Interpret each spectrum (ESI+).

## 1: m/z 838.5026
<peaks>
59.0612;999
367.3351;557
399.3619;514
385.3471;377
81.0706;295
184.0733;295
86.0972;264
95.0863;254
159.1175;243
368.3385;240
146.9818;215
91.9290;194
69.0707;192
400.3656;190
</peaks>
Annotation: Small ions: 159.1175 C12H15+, 95.0863 C7H11+, 86.0972 C5H12N+, 81.0706 C6H9+, 69.0707 C5H9+, 59.0612 C2H7N2+. No confident formula. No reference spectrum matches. Observed at 15.5 min.

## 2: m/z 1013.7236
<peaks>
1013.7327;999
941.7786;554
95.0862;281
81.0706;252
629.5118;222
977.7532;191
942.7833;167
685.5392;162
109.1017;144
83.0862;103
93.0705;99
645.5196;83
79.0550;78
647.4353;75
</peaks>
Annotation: Mass differences fit HCl to 977.7532. Small ions: 109.1017 C8H13+, 95.0862 C7H11+, 93.0705 C7H9+, 83.0862 C6H11+, 81.0706 C6H9+, 79.0550 C6H7+. No confident formula. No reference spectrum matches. Observed at 15.5 min.

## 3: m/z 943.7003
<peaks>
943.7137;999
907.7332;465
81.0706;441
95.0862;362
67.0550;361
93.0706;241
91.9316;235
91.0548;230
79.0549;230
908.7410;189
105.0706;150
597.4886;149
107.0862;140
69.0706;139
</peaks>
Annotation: Best ion formula, uncertain: C58H96NaO8+. This ion alone may not settle the call. (p = 0.66). Observed at 15.5 min.
Fragment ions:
67.0550: C5H7+
69.0706: C5H9+
79.0549: C6H7+
81.0706: C6H9+
91.0548: C7H7+
93.0706: C7H9+
95.0862: C7H11+
105.0706: C8H9+
107.0862: C8H11+
943.7137: precursor

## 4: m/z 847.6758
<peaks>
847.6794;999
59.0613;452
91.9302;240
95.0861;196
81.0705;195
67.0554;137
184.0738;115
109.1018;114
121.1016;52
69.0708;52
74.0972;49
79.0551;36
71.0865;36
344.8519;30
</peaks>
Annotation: Best ion formula, uncertain: C53H92NaO6+. (p = 0.72). Observed at 15.5 min.
Fragment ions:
67.0554: C5H7+
69.0708: C5H9+
71.0865: C5H11+
79.0551: C6H7+
81.0705: C6H9+
95.0861: C7H11+
109.1018: C8H13+
121.1016: C9H13+
184.0738: C9H12O4+•
847.6794: precursor

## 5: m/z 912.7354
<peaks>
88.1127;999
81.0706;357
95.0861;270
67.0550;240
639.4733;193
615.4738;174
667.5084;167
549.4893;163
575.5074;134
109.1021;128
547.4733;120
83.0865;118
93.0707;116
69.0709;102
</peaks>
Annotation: Small ions: 109.1021 C8H13+, 95.0861 C7H11+, 93.0707 C7H9+, 88.1127 C5H14N+, 83.0865 C6H11+, 81.0706 C6H9+, 69.0709 C5H9+, 67.0550 C5H7+. No confident formula. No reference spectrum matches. Observed at 15.5 min.

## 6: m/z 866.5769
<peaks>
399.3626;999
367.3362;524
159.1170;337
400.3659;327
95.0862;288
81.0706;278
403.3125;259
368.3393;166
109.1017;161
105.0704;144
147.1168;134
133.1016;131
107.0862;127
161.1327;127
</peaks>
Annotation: Small ions: 133.1016 C10H13+, 109.1017 C8H13+, 107.0862 C8H11+, 105.0704 C8H9+, 95.0862 C7H11+, 81.0706 C6H9+. No confident formula. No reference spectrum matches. Observed at 15.5 min.

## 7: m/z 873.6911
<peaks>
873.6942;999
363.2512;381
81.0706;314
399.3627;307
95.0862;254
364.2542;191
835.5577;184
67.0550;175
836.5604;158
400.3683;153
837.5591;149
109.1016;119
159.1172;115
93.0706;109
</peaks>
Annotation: Best ion formula, uncertain: C55H94NaO6+. Observed at 15.6 min.
Fragment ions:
67.0550: C5H7+
81.0706: C6H9+
93.0706: C7H9+
95.0862: C7H11+
109.1016: C8H13+
159.1172: C12H15+
363.2512: C20H36NaO4+
873.6942: precursor

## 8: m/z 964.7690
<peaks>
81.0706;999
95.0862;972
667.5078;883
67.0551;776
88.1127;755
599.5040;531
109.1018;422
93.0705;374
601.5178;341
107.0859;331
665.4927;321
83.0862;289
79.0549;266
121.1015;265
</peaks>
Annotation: Small ions: 121.1015 C9H13+, 109.1018 C8H13+, 107.0859 C8H11+, 95.0862 C7H11+, 93.0705 C7H9+, 88.1127 C5H14N+, 83.0862 C6H11+, 81.0706 C6H9+, 79.0549 C6H7+, 67.0551 C5H7+. No confident formula. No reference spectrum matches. Observed at 15.6 min.

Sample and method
Species: Homo sapiens
MS platform: Q-Exactive
Preparation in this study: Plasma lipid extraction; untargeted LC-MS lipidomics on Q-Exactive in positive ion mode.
Material: plasma
Clinical group: early-stage lung cancer
Method: positive mode LC-MS, Q-Exactive
Project: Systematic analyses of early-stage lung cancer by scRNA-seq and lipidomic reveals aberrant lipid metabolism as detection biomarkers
